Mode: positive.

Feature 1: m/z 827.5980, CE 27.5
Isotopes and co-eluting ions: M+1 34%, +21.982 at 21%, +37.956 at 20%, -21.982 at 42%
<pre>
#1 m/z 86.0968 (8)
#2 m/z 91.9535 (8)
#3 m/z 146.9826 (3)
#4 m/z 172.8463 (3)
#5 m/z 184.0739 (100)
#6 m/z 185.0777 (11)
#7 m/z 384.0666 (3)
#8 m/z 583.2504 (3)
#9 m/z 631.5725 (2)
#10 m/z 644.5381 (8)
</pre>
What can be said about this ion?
Probably PC 38:4;O, C46H84NO9P, as [M+H]+. What was isolated is the M+1 isotope of that ion. RT = 494 s

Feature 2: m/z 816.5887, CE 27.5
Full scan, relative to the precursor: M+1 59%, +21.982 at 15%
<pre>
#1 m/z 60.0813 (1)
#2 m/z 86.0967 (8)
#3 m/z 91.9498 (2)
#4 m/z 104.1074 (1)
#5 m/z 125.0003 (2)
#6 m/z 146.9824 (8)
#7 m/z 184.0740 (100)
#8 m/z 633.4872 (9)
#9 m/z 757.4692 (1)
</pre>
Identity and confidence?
Best ion formula, uncertain: C46H84NNaO7P+. RT = 496 s.
Peaks:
- 86.0967: C5H12N+
- 146.9824: C2H5NaO4P+

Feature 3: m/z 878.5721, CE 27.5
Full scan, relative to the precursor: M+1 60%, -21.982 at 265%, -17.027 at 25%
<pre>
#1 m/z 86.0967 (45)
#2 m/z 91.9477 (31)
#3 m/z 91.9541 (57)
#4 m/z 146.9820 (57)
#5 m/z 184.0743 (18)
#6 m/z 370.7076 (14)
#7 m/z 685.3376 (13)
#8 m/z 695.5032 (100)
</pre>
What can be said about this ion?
Ion C50H82NNaO8P+, likely [M+Na]+ of C50H82NO8P; structure open. Likely class: Glycerophospholipids. RT = 496 s.
Peaks:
- 86.0967: C5H12N+
- 146.9820: C2H5NaO4P+

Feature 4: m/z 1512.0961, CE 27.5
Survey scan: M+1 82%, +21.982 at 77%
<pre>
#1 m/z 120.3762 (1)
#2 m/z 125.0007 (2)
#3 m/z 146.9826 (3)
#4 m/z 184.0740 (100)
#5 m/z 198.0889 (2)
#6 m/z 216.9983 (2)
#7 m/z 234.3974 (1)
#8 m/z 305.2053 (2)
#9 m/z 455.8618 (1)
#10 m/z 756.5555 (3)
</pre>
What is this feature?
Probably PC 34:3, C42H78NO8P, as [2M+H]+. Another ion of the same compound would help confirm this. RT = 496 s.
Peaks:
- 184.0740: C5H15NO4P+

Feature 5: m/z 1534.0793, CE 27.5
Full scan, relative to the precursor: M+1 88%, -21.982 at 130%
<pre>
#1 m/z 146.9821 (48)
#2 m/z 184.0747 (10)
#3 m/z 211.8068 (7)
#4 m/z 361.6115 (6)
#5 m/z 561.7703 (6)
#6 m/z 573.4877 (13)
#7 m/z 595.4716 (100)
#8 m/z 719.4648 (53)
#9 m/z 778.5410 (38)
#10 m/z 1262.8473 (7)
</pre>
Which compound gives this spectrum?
Best ion formula, uncertain: C84H156N2NaO16P2+. Another ion of the same compound would help confirm this. Much of the strong signal is not assigned to this ion. RT = 496 s

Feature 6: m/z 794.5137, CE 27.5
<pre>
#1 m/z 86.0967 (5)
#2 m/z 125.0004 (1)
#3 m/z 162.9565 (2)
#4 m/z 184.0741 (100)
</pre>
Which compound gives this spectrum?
Probably PC 34:3, C42H78NO8P, as [M+K]+. Another ion of the same compound would help confirm this. The spectrum may be mixed. RT = 496 s.
Peaks:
- 86.0967: C5H12N+

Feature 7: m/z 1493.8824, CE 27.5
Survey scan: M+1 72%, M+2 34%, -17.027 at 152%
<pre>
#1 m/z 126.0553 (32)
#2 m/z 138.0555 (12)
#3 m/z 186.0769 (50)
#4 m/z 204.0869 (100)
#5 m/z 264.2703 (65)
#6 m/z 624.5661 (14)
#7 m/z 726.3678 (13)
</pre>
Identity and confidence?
Ion C73H129N4O27+, likely [M+NH4]+ of C73H125N3O27; structure open. RT = 496 s.
Peaks:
- 126.0553: C6H8NO2+
- 138.0555: C7H8NO2+
- 186.0769: C8H12NO4+
- 204.0869: C8H14NO5+
- 264.2703: C18H34N+

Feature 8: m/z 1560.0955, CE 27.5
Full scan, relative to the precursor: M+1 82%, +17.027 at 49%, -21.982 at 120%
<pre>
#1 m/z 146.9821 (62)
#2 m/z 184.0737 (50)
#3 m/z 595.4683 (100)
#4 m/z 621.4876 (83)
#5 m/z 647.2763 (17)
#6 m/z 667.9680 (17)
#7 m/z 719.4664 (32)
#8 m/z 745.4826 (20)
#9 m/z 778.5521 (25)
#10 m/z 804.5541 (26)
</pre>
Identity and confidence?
Best ion formula, uncertain: C88H157N2O16P2+. Another ion of the same compound would help confirm this. Much of the strong signal is not assigned to this ion. RT = 499 s

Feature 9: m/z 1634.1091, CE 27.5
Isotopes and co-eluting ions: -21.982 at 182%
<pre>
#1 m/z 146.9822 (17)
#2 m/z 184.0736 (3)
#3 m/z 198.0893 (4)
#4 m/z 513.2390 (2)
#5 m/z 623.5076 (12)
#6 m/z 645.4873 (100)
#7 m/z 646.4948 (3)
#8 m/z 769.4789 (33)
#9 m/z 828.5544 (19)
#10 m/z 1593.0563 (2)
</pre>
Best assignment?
Ion formula C92H160N2NaO16P2+; adduct and structure open. Another ion of the same compound would help confirm this. Much of the strong signal is not assigned to this ion. RT = 499 s

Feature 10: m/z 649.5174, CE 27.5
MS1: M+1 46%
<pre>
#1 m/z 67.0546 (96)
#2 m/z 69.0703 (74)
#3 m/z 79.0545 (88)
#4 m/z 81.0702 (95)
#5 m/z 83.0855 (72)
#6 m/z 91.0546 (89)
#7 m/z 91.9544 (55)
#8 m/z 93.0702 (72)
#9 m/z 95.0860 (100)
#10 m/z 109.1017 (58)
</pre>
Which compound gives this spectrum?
Ion C43H69O4+, likely [M+H-H2O]+ of C43H70O5; structure open. RT = 499 s.
Peaks:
- 67.0546: C5H7+
- 69.0703: C5H9+
- 79.0545: C6H7+
- 81.0702: C6H9+
- 83.0855: C6H11+
- 91.0546: C7H7+
- 93.0702: C7H9+
- 95.0860: C7H11+
- 109.1017: C8H13+

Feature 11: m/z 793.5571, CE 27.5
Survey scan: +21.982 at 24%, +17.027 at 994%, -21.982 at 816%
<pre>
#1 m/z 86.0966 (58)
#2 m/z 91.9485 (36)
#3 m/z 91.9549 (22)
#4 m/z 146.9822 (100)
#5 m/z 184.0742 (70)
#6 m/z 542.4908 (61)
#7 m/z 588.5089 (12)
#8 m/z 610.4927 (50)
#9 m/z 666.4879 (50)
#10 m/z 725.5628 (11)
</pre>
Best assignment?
Best ion formula, uncertain: C45H79NO8P+. What was isolated is the M+1 isotope of that ion. RT = 500 s

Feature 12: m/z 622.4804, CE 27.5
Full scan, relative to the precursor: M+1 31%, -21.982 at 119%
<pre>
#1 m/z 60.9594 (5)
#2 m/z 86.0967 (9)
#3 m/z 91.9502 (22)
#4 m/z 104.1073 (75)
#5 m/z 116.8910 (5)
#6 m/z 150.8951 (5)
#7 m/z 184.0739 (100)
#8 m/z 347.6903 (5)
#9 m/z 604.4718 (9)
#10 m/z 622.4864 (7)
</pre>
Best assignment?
Probably PC O-25:0, C33H68NO7P, as [M+H]+. RT = 500 s.
Peaks:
- 86.0967: C5H12N+
- 104.1073: C5H14NO+
- 184.0739: C5H15NO4P+
- 604.4718: C33H67NO6P+ (H2O lost)
- 622.4864: precursor

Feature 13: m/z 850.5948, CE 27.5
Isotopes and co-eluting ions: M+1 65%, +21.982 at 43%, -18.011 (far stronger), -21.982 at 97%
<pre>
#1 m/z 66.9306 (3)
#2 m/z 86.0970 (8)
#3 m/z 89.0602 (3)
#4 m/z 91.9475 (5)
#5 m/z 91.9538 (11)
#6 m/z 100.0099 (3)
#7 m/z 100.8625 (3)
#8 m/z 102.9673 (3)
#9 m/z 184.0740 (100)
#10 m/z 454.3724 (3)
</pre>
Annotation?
Ion C48H85NO9P+, likely [M+H]+ of C48H84NO9P; structure open. Likely class: Glycerophospholipids. This scan alone may not settle the call. RT = 500 s.
Peaks:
- 86.0970: C5H12N+
- 184.0740: C5H15NO4P+

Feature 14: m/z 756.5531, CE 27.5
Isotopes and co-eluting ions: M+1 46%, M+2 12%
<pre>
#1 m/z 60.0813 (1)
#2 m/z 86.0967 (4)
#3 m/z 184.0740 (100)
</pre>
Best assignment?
Ion C42H79NO8P+, likely [M+H]+ of C42H78NO8P; structure open. RT = 502 s.
Peaks:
- 86.0967: C5H12N+
- 184.0740: C5H15NO4P+

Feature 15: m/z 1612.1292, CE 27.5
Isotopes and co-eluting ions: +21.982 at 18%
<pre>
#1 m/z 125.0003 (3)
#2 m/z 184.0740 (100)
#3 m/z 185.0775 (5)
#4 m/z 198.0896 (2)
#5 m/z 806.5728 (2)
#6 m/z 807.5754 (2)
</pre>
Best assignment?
Probably PC 38:6, C46H80NO8P, as [2M+H]+. Another ion of the same compound would help confirm this. RT = 502 s.
Peaks:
- 184.0740: C5H15NO4P+

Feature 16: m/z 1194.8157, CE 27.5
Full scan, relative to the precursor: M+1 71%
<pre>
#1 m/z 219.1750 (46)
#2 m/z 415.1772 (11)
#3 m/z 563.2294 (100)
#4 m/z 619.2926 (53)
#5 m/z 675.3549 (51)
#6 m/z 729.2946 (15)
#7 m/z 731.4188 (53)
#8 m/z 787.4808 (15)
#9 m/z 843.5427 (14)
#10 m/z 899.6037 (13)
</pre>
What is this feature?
Best ion formula, uncertain: C73H112NO12+. RT = 502 s.
Peaks:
- 219.1750: C15H23O+
- 415.1772: C23H27O7+
- 675.3549: C40H51O9+
- 729.2946: C41H45O12+
- 731.4188: C44H59O9+
- 787.4808: C48H67O9+
- 843.5427: C52H75O9+
- 899.6037: C56H83O9+

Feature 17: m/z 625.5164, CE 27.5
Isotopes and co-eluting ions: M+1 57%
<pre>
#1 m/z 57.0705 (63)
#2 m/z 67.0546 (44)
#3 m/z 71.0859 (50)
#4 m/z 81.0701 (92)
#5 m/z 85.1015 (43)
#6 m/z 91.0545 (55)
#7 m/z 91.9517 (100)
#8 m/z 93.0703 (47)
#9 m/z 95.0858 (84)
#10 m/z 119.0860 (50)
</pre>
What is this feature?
Ion formula C41H69O4+; adduct and structure open. Likely class: Glycerolipids. RT = 507 s.
Peaks:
- 57.0705: C4H9+
- 67.0546: C5H7+
- 71.0859: C5H11+
- 81.0701: C6H9+
- 85.1015: C6H13+
- 91.0545: C7H7+
- 93.0703: C7H9+
- 95.0858: C7H11+
- 119.0860: C9H11+

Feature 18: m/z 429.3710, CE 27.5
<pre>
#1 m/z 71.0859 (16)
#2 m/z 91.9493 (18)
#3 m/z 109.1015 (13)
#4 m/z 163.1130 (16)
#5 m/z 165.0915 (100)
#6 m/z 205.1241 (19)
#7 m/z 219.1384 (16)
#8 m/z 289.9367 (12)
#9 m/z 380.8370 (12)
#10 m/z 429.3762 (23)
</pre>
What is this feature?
Best ion formula, uncertain: C29H49O2+. This scan alone may not settle the call. RT = 507 s.
Peaks:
- 71.0859: C5H11+
- 109.1015: C8H13+
- 163.1130: C11H15O+
- 165.0915: C10H13O2+
- 205.1241: C13H17O2+
- 219.1384: C14H19O2+
- 429.3762: precursor

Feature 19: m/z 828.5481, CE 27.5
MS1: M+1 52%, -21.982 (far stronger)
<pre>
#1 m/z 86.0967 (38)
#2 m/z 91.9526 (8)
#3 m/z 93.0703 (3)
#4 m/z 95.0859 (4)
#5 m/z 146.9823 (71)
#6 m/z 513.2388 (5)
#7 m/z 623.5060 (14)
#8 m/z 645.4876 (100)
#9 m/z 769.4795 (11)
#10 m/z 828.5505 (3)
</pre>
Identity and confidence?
Ion C46H80NNaO8P+, likely [M+Na]+ of C46H80NO8P; structure open. RT = 510 s.
Peaks:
- 86.0967: C5H12N+
- 146.9823: C2H5NaO4P+
- 513.2388: C27H39NaO6P+
- 769.4795: C43H71NaO8P+ (C3H9N lost)
- 828.5505: precursor

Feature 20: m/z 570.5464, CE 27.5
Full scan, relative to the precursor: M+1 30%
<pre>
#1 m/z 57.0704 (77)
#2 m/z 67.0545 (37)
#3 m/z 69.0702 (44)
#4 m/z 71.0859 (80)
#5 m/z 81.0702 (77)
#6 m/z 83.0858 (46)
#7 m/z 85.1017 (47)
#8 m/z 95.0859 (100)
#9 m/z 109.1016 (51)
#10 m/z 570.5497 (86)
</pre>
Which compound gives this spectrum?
Candidate ion formulas, none certain: C35H72NO4+ (93% of fragment height). Under C35H72NO4+: main product ions: 109.1016 C8H13+, 95.0859 C7H11+, 85.1017 C6H13+, 83.0858 C6H11+, 81.0702 C6H9+, 71.0859 C5H11+, 69.0702 C5H9+, 67.0545 C5H7+, 57.0704 C4H9+. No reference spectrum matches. RT = 510 s

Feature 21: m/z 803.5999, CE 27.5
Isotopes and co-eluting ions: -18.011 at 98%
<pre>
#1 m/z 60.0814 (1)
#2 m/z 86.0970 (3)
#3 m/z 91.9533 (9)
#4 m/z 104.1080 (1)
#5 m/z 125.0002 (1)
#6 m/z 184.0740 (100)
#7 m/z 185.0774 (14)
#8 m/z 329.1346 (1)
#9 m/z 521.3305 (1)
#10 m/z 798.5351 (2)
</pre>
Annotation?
Probably PC 36:2;O, C44H84NO9P, as [M+H]+. What was isolated is the M+1 isotope of that ion. RT = 510 s

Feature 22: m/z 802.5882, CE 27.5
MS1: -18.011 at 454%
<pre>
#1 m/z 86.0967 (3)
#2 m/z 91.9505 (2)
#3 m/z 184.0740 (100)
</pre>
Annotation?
Tentatively the lipid PC 36:2;O (C44H84NO9P, [M+H]+). This scan alone may not settle the call. RT = 510 s.
Peaks:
- 184.0740: C5H15NO4P+

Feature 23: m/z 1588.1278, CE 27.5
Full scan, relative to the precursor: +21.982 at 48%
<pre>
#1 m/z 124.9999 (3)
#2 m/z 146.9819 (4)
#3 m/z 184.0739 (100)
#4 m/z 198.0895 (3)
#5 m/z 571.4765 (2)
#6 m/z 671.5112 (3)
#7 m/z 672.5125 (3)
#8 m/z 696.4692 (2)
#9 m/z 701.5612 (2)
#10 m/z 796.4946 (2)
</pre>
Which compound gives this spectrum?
Best ion formula, uncertain: C90H161N2O16P2+. RT = 517 s.
Peaks:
- 184.0739: C5H15NO4P+

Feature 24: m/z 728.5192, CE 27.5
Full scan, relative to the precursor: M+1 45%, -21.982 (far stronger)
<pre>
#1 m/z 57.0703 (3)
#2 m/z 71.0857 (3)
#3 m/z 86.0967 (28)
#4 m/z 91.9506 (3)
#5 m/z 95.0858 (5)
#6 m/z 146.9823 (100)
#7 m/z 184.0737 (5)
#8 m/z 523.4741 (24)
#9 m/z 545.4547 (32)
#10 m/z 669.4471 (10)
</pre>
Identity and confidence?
Ion C38H76NNaO8P+, likely [M+Na]+ of C38H76NO8P; structure open. RT = 517 s.
Peaks:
- 86.0967: C5H12N+
- 95.0858: C7H11+
- 146.9823: C2H5NaO4P+
- 669.4471: C35H67NaO8P+ (C3H9N lost)

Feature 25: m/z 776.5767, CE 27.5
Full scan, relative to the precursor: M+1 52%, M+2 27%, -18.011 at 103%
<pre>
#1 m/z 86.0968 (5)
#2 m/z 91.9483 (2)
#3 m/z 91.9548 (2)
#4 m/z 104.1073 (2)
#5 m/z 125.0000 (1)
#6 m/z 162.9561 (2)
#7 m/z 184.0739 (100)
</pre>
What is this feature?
Probably PC 34:1;O, C42H82NO9P, as [M+H]+. RT = 517 s.
Peaks:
- 86.0968: C5H12N+
- 184.0739: C5H15NO4P+

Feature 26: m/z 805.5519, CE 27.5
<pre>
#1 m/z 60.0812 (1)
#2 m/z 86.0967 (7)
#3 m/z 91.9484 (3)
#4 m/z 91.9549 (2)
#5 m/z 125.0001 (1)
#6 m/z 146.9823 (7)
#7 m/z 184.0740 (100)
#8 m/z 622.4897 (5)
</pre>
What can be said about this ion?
Tentatively the lipid PC 38:7 (C46H78NO8P, [M+H]+). What was isolated is the M+1 isotope of that ion. The spectrum may be mixed. RT = 517 s

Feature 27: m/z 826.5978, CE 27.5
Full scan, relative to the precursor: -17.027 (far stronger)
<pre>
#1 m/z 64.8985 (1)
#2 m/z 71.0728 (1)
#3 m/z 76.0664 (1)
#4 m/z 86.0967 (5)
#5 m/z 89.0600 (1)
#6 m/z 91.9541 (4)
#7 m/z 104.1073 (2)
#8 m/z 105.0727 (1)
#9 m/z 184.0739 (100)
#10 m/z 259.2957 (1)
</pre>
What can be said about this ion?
Probably PC 38:4;O, C46H84NO9P, as [M+H]+. This scan alone may not settle the call. RT = 518 s.
Peaks:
- 86.0967: C5H12N+
- 184.0739: C5H15NO4P+

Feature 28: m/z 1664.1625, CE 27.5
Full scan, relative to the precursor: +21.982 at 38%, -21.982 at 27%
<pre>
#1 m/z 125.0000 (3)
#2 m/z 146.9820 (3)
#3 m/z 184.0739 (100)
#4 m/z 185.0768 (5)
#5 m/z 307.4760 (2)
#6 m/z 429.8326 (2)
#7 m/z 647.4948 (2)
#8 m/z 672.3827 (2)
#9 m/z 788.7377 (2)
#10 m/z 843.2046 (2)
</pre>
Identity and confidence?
Lipid PC 40:7 (C48H82NO8P, [2M+H]+); chains and positions are not fixed. Another ion of the same compound would help confirm this. RT = 520 s.
Peaks:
- 184.0739: C5H15NO4P+

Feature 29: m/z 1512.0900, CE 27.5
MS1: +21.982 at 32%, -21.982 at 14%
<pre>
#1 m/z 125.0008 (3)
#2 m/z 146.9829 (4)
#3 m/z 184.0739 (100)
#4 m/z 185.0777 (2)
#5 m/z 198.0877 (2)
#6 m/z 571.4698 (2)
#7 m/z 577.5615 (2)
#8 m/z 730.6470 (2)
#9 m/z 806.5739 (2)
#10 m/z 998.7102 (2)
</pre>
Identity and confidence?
Tentatively the lipid PC 34:3 (C42H78NO8P, [2M+H]+). Another ion of the same compound would help confirm this. RT = 520 s.
Peaks:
- 184.0739: C5H15NO4P+

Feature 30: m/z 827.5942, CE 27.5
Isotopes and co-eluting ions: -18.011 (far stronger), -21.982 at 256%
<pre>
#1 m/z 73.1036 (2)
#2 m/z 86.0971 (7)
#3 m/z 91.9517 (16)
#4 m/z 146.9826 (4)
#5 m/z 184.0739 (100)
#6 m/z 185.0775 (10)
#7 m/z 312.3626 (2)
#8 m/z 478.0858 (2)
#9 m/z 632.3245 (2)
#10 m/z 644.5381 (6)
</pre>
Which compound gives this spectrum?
Best ion formula, uncertain: C46H85NO9P+. What was isolated is the M+1 isotope of that ion. RT = 520 s

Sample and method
Instrument: Thermo Q Exactive Orbitrap
Run type: pooled QC
Run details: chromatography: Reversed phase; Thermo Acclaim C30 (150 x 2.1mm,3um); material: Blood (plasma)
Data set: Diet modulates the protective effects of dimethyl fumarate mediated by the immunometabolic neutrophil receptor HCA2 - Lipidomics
